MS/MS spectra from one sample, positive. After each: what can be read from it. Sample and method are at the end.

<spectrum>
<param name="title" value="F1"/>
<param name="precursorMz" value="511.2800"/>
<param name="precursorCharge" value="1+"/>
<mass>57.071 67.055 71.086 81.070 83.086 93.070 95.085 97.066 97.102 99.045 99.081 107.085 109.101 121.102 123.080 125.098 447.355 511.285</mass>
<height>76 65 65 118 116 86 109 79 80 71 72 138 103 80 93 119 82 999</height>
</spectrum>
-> Tentative composition C27H44O7P+. This ion alone may not settle the call. Confidence 0.86. Retention time: 307 s.
Annotated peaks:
57.071 C4H9+
67.055 C5H7+
71.086 C5H11+
81.070 C6H9+
83.086 C6H11+
93.070 C7H9+
95.085 C7H11+
97.066 C6H9O+
97.102 C7H13+
99.045 C5H7O2+
99.081 C6H11O+
107.085 C8H11+
109.101 C8H13+
121.102 C9H13+
123.080 C8H11O+
511.285 precursor

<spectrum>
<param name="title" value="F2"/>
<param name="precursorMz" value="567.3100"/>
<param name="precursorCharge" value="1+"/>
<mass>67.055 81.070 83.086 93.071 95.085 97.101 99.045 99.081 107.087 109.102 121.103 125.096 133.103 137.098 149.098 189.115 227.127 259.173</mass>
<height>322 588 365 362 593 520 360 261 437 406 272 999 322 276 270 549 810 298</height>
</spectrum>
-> Tentative composition C28H48NaO10+. Retention time: 306 s.
Annotated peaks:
67.055 C5H7+
81.070 C6H9+
83.086 C6H11+
93.071 C7H9+
95.085 C7H11+
97.101 C7H13+
99.045 C5H7O2+
99.081 C6H11O+
107.087 C8H11+
109.102 C8H13+
121.103 C9H13+
125.096 C8H13O+

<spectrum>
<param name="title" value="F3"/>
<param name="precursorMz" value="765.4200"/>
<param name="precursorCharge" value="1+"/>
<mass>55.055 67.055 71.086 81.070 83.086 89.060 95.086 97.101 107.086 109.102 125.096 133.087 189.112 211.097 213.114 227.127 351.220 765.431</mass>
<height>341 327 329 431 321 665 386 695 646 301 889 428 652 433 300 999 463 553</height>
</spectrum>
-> Low-mass fragments fit 109.102 C8H13+, 107.086 C8H11+, 97.101 C7H13+, 95.086 C7H11+, 89.060 C4H9O2+, 83.086 C6H11+, 81.070 C6H9+, 71.086 C5H11+, 67.055 C5H7+, 55.055 C4H7+. Possible markers: 89.060 (polyethylene glycol unit). No formula scored well. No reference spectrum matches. Retention time: 304 s.

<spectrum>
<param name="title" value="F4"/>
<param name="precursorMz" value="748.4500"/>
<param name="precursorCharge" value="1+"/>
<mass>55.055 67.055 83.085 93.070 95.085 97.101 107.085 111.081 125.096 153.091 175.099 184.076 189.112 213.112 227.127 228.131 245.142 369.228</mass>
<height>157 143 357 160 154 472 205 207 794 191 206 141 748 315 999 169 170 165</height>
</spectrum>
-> Low-mass fragments fit 107.085 C8H11+, 97.101 C7H13+, 95.085 C7H11+, 93.070 C7H9+, 83.085 C6H11+, 67.055 C5H7+, 55.055 C4H7+. No formula scored well. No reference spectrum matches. Retention time: 305 s.

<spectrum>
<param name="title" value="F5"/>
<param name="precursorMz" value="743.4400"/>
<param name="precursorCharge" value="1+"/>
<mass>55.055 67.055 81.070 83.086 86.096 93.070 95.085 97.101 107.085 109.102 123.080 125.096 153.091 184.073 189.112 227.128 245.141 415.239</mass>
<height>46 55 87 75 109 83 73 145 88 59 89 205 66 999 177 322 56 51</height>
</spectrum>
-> Low-mass fragments fit 109.102 C8H13+, 107.085 C8H11+, 97.101 C7H13+, 93.070 C7H9+, 86.096 C5H12N+, 83.086 C6H11+, 81.070 C6H9+, 67.055 C5H7+. No formula scored well. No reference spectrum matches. Retention time: 306 s.

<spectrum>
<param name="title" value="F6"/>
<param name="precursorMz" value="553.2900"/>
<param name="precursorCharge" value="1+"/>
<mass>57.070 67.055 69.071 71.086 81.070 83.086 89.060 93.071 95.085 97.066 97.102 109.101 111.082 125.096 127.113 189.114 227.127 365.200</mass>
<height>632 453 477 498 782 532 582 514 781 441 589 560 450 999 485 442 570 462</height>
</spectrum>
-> Low-mass fragments fit 111.082 C7H11O+, 109.101 C8H13+, 97.102 C7H13+, 97.066 C6H9O+, 95.085 C7H11+, 93.071 C7H9+, 89.060 C4H9O2+, 83.086 C6H11+, 81.070 C6H9+, 71.086 C5H11+, 69.071 C5H9+, 67.055 C5H7+, 57.070 C4H9+. Possible markers: 89.060 (polyethylene glycol unit). No formula scored well. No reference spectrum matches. Retention time: 309 s.

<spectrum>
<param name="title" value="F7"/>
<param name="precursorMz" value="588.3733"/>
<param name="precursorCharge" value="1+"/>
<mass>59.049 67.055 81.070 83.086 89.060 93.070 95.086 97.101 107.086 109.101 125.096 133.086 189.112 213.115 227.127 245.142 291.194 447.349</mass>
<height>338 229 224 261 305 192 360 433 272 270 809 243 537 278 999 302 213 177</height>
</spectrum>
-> Tentative composition C30H54NO10+. Confidence 0.89. Retention time: 303 s.
Annotated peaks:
59.049 C3H7O+
67.055 C5H7+
81.070 C6H9+
83.086 C6H11+
89.060 C4H9O2+
93.070 C7H9+
95.086 C7H11+
97.101 C7H13+
107.086 C8H11+
109.101 C8H13+
125.096 C8H13O+
133.086 C6H13O3+
189.112 C9H17O4+
227.127 C12H19O4+
291.194 C18H27O3+
447.349 C28H47O4+

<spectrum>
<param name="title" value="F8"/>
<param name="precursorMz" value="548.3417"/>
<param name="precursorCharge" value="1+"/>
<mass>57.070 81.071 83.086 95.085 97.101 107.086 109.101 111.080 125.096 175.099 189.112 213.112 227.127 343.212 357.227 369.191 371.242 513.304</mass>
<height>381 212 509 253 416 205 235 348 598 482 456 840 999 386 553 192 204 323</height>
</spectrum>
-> Tentative composition C27H50NO10+. Confidence 0.85. Retention time: 308 s.
Annotated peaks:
57.070 C4H9+
81.071 C6H9+
83.086 C6H11+
95.085 C7H11+
97.101 C7H13+
107.086 C8H11+
109.101 C8H13+
111.080 C7H11O+
125.096 C8H13O+
189.112 C9H17O4+
213.112 C11H17O4+
227.127 C12H19O4+
343.212 C18H31O6+
357.227 C19H33O6+
371.242 C20H35O6+
513.304 C27H45O9+

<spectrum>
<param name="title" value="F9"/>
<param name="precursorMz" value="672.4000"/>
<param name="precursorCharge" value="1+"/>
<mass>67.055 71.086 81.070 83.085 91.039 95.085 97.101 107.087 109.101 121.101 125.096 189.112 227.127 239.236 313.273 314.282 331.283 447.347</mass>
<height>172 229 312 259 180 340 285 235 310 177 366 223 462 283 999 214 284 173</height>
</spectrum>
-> Low-mass fragments fit 121.101 C9H13+, 109.101 C8H13+, 107.087 C8H11+, 97.101 C7H13+, 95.085 C7H11+, 91.039 C3H7O3+, 83.085 C6H11+, 81.070 C6H9+, 71.086 C5H11+, 67.055 C5H7+. No formula scored well. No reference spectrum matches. Retention time: 304 s.

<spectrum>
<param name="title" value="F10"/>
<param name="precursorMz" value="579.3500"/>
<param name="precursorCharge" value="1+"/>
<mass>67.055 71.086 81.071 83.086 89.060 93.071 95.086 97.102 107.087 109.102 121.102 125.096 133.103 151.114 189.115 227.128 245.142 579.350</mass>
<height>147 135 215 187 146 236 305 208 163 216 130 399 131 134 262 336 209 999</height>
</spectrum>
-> Low-mass fragments fit 121.102 C9H13+, 109.102 C8H13+, 107.087 C8H11+, 97.102 C7H13+, 95.086 C7H11+, 93.071 C7H9+, 89.060 C4H9O2+, 83.086 C6H11+, 81.071 C6H9+, 71.086 C5H11+, 67.055 C5H7+. Possible markers: 89.060 (polyethylene glycol unit). No formula scored well. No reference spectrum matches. Retention time: 308 s.

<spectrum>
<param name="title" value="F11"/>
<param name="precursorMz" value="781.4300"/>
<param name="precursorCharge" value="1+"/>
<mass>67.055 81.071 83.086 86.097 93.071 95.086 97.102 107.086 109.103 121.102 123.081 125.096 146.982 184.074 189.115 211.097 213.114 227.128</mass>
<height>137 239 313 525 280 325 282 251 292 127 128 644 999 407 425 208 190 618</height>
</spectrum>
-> Low-mass fragments fit 123.081 C8H11O+, 121.102 C9H13+, 109.103 C8H13+, 107.086 C8H11+, 97.102 C7H13+, 95.086 C7H11+, 93.071 C7H9+, 86.097 C5H12N+, 83.086 C6H11+, 81.071 C6H9+, 67.055 C5H7+. No formula scored well. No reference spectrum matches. Retention time: 305 s.

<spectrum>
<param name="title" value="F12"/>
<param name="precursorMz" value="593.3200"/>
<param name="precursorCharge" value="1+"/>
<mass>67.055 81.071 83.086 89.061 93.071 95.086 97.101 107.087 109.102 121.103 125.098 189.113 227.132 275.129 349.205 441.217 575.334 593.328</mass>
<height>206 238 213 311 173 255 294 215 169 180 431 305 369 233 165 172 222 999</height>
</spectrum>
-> Low-mass fragments fit 109.102 C8H13+, 107.087 C8H11+, 97.101 C7H13+, 95.086 C7H11+, 93.071 C7H9+, 89.061 C4H9O2+, 83.086 C6H11+, 81.071 C6H9+, 67.055 C5H7+. Possible markers: 89.061 (polyethylene glycol unit). No formula scored well. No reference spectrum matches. Retention time: 302 s.

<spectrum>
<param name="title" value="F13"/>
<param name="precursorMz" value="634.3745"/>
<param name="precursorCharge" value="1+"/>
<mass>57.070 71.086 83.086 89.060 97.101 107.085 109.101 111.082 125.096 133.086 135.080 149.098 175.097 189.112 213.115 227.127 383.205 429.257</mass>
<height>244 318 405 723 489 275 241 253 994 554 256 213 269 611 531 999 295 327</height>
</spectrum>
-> Tentative composition C31H56NO12+. This scan alone may not settle the call. Confidence 0.76. Retention time: 306 s.
Annotated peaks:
57.070 C4H9+
71.086 C5H11+
83.086 C6H11+
89.060 C4H9O2+
97.101 C7H13+
107.085 C8H11+
109.101 C8H13+
111.082 C7H11O+
125.096 C8H13O+
133.086 C6H13O3+
135.080 C9H11O+
175.097 C8H15O4+
189.112 C9H17O4+
227.127 C12H19O4+
383.205 C20H31O7+

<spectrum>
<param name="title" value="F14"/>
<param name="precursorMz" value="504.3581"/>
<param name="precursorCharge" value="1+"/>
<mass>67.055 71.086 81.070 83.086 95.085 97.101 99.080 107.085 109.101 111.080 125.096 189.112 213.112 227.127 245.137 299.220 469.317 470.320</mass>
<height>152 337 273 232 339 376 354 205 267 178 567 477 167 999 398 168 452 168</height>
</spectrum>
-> Low-mass fragments fit 109.101 C8H13+, 107.085 C8H11+, 97.101 C7H13+, 95.085 C7H11+, 83.086 C6H11+, 81.070 C6H9+, 71.086 C5H11+, 67.055 C5H7+. No formula scored well. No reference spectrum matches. Retention time: 308 s.

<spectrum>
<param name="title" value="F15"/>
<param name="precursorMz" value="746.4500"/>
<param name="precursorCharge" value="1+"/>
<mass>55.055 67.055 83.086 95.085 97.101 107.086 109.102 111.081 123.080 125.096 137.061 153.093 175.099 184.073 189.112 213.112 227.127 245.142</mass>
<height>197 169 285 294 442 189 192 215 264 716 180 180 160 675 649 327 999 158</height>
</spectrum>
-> Low-mass fragments fit 109.102 C8H13+, 107.086 C8H11+, 97.101 C7H13+, 95.085 C7H11+, 83.086 C6H11+, 67.055 C5H7+, 55.055 C4H7+. No formula scored well. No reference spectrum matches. Retention time: 303 s.

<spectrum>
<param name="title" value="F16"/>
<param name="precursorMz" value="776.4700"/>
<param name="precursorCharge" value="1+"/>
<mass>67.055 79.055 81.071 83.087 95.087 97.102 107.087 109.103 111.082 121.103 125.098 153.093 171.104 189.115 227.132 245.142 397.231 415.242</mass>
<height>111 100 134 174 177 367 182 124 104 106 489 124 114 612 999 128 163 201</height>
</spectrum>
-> Low-mass fragments fit 109.103 C8H13+, 107.087 C8H11+, 97.102 C7H13+, 95.087 C7H11+, 83.087 C6H11+, 81.071 C6H9+, 79.055 C6H7+, 67.055 C5H7+. No formula scored well. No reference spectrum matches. Retention time: 305 s.

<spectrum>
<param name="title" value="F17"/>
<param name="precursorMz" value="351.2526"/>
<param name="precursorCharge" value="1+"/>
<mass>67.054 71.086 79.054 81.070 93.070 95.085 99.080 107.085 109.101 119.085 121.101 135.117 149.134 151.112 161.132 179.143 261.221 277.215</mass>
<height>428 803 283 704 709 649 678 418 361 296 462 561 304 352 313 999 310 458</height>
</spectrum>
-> Formula candidates: C21H35O4+ (96% of fragment height). Top candidate: [M+H]+ of C21H34O4. Under C21H35O4+: fragment formulas: 277.215 C18H29O2+, 261.221 C18H29O+, 179.143 C12H19O+, 161.132 C12H17+, 151.112 C10H15O+, 135.117 C10H15+, 121.101 C9H13+, 119.085 C9H11+, 109.101 C8H13+, 107.085 C8H11+, 99.080 C6H11O+, 95.085 C7H11+, 93.070 C7H9+, 81.070 C6H9+, 79.054 C6H7+, 71.086 C5H11+, 67.054 C5H7+. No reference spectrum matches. Retention time: 302 s.

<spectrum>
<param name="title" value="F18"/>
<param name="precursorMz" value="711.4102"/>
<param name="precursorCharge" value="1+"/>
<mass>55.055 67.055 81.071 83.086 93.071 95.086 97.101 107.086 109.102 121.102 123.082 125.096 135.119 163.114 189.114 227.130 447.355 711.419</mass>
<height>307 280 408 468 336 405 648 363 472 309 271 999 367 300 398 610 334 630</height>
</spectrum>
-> Low-mass fragments fit 123.082 C8H11O+, 121.102 C9H13+, 109.102 C8H13+, 107.086 C8H11+, 97.101 C7H13+, 95.086 C7H11+, 93.071 C7H9+, 83.086 C6H11+, 81.071 C6H9+, 67.055 C5H7+, 55.055 C4H7+. No formula scored well. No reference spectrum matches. Retention time: 308 s.

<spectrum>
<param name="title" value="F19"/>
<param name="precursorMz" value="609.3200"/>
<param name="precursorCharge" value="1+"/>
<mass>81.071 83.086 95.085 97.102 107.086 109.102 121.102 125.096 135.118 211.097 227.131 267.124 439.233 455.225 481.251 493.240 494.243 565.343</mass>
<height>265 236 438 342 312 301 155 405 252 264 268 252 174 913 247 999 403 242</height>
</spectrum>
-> Tentative composition C30H50NaO11+. This ion alone may not settle the call. Confidence 0.72. Retention time: 307 s.
Annotated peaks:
81.071 C6H9+
83.086 C6H11+
95.085 C7H11+
97.102 C7H13+
107.086 C8H11+
109.102 C8H13+
121.102 C9H13+
125.096 C8H13O+
211.097 C11H15O4+
267.124 C14H19O5+
493.240 C24H38NaO9+

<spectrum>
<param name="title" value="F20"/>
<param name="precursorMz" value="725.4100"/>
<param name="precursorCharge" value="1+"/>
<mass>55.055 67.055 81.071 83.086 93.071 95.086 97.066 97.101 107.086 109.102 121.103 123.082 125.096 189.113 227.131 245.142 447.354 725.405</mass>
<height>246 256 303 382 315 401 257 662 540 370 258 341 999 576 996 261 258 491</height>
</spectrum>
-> Low-mass fragments fit 123.082 C8H11O+, 109.102 C8H13+, 107.086 C8H11+, 97.101 C7H13+, 97.066 C6H9O+, 95.086 C7H11+, 93.071 C7H9+, 83.086 C6H11+, 81.071 C6H9+, 67.055 C5H7+, 55.055 C4H7+. No formula scored well. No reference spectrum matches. Retention time: 304 s.

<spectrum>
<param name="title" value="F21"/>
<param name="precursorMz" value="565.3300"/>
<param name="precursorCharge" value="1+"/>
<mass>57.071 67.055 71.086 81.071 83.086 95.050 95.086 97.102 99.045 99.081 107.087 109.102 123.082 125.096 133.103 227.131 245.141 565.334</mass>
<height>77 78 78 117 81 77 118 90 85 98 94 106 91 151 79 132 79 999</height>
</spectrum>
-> Low-mass fragments fit 123.082 C8H11O+, 109.102 C8H13+, 107.087 C8H11+, 99.045 C5H7O2+, 97.102 C7H13+, 95.086 C7H11+, 83.086 C6H11+, 81.071 C6H9+, 71.086 C5H11+, 67.055 C5H7+, 57.071 C4H9+. No formula scored well. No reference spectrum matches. Retention time: 307 s.

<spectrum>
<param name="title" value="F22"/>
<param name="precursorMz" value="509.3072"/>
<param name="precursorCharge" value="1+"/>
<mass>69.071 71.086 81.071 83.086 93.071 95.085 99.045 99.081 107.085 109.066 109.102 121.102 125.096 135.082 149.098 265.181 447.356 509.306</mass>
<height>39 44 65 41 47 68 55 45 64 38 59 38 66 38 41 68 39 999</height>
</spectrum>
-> Tentative composition C26H46NaO8+. Retention time: 308 s.
Annotated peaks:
69.071 C5H9+
71.086 C5H11+
81.071 C6H9+
83.086 C6H11+
93.071 C7H9+
95.085 C7H11+
99.045 C5H7O2+
99.081 C6H11O+
107.085 C8H11+
109.066 C7H9O+
109.102 C8H13+
121.102 C9H13+
125.096 C8H13O+
135.082 C9H11O+
265.181 C16H25O3+
509.306 precursor

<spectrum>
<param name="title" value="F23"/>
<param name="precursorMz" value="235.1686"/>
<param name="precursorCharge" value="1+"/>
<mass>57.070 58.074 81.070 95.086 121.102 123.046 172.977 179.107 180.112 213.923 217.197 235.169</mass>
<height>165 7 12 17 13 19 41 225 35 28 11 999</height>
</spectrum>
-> [M+H]+ of C15H22O2, probably 3,5-Ditert-butyl-4-hydroxybenzaldehyde, CC(C)(C)c1cc(C=O)cc(C(C)(C)C)c1O. Confidence 0.85. Retention time: 309 s.
Annotated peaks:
57.070 C4H9+
81.070 C6H9+
95.086 C7H11+
121.102 C9H13+
179.107 C11H15O2+
235.169 precursor
Possible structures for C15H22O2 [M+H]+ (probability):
3,5-Ditert-butyl-4-hydroxybenzaldehyde, CC(C)(C)c1cc(C=O)cc(C(C)(C)C)c1O, p=0.85
3,5-Di-tert-butylsalicylaldehyde, CC(C)(C)c1cc(C=O)c(O)c(C(C)(C)C)c1, p=0.06
none of these, p=0.09

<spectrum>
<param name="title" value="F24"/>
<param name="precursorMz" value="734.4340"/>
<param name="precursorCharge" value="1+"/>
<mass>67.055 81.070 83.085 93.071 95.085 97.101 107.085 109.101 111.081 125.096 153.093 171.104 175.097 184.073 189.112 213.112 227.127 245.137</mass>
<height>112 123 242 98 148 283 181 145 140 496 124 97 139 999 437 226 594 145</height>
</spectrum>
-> Low-mass fragments fit 109.101 C8H13+, 107.085 C8H11+, 97.101 C7H13+, 95.085 C7H11+, 93.071 C7H9+, 83.085 C6H11+, 81.070 C6H9+, 67.055 C5H7+. No formula scored well. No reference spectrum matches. Retention time: 310 s.

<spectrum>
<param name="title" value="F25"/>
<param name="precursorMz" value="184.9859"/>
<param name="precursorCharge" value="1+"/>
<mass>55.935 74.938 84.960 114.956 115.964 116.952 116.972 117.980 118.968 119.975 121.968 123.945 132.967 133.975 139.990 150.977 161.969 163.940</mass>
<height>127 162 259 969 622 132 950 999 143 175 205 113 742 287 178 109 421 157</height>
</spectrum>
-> Likely inorganic or metal-containing ion. Confidence 0.80. Retention time: 304 s.

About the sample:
Source: Homo sapiens
Acquired on: Q Exactive
Preparation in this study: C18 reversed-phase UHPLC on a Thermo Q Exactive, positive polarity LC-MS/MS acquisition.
Method: C18 RP-UHPLC, positive mode, Q Exactive
Material: feces
Title: ONR HumanStudy
MassIVE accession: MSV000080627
